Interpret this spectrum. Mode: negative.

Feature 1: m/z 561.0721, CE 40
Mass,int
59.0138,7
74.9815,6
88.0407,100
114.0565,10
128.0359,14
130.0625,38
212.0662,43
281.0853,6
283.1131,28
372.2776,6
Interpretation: Unassigned. It comes off at 1.3 min.

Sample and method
Organism: Mus musculus
MS platform: Thermo Q Exactive HF hybrid Orbitrap
Preparation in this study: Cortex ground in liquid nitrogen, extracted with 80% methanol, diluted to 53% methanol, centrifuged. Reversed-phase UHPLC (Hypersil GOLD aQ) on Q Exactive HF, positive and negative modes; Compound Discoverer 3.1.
Genotype: wild type
Strain: C57 (wild-type control for Shank3b)
Material: anterior cingulate cortex
This injection: treatment: WT; chromatography: Reversed phase; Thermo Hypersil GOLD aQ (100 x 2.1mm,1.9um)
Data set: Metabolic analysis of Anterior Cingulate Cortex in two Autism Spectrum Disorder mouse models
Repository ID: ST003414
